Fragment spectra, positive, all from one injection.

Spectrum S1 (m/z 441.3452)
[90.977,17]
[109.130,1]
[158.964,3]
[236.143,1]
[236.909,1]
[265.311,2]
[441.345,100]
Composition C26H46N2NaO2+; not identified further. This ion alone may not settle the call. It comes off at 5.6 min.

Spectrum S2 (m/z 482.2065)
[83.049,19] <C5H7O+>
[90.977,7]
[117.010,25]
[165.031,7] <C5H10O4P+>
[175.015,27] <C6H8O4P+>
[181.026,15] <C5H10O5P+>
[275.067,7]
[331.131,98]
[377.091,30]
[387.192,44]
[409.118,14] <C16H27O8P2+ (C4H11N lost)>
[433.154,88] <C19H31O7P2+ (CH7NO lost)>
[465.180,100] <C20H35O8P2+ (NH3 lost)>
[466.183,15]
Best ion formula, uncertain: C20H38NO8P2+. (p = 0.72). It comes off at 5.6 min.

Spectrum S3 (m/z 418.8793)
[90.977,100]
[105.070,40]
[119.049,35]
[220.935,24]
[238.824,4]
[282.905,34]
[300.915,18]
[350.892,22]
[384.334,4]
Reads as inorganic or metal-containing ion. (p = 0.80). It comes off at 5.6 min.

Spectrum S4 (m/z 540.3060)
[67.055,5] <C5H7+>
[81.070,11] <C6H9+>
[86.097,36] <C5H12N+>
[93.070,5] <C7H9+>
[95.086,10] <C7H11+>
[146.982,100] <C2H5NaO4P+>
[335.258,25] <C21H35O3+>
[357.240,11]
[481.233,36] <C23H39NaO7P+ (C3H9N lost)>
[482.235,4]
[540.305,11] <C26H48NNaO7P+ (precursor)>
Tentatively the lipid LPC 18:3 (C26H48NO7P, [M+Na]+). (p = 0.63). It comes off at 5.7 min.

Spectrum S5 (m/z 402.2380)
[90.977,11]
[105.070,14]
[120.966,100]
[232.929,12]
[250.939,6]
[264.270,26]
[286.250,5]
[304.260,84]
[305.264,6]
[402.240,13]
Composition C18H38NNaO5P+; not identified further. Some main peaks are unassigned, so the spectrum may be mixed. It comes off at 5.6 min.

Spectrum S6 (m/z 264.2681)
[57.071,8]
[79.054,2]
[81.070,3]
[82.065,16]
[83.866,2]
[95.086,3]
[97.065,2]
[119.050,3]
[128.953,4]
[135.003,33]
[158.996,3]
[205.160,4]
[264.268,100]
Fragments with one fitting formula: 95.086 C7H11+, 82.065 C5H8N+, 81.070 C6H9+, 79.054 C6H7+. No formula scored well. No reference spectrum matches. It comes off at 5.6 min.

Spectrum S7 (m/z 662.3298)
[67.055,20] <C5H7+>
[79.054,25] <C6H7+>
[86.060,53] <C4H8NO+>
[91.054,24] <C7H7+>
[93.070,33] <C7H9+>
[105.070,21] <C8H9+>
[122.060,39] <C7H8NO+>
[131.086,23] <C10H11+>
[140.071,46] <C7H10NO2+>
[152.071,35] <C8H10NO2+>
[170.081,31] <C8H12NO3+>
[188.092,41] <C8H14NO4+>
[220.037,21] <C7H11NO5P+>
[359.259,100] <C23H35O3+>
Best ion formula, uncertain: C31H53NO12P+. (p = 0.66). It comes off at 5.6 min.
Ranked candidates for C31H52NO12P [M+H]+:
- CCC=CCC=CCC=CCC=CCC=CCCCC(=O)OC(CO)COP(=O)(O)OCCNCC1(O)OCC(O)C(O)C1O (in silico), p=9%
- CCC=CCC=CCC=CCC=CCC=CCCCC(=O)OCC(O)COP(=O)(O)OCCNCC1(O)OCC(O)C(O)C1O (in silico), p=6%
- other, p=85%

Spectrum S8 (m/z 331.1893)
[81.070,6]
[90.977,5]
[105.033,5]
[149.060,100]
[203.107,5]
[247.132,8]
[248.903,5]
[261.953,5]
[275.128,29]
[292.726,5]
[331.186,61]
Precursor loses C4H8 to 275.128. Fragments with one fitting formula: 81.070 C6H9+. Tentative formulas, best first: C20H27O4+ (score 0.39, explains 66%). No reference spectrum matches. It comes off at 5.6 min.
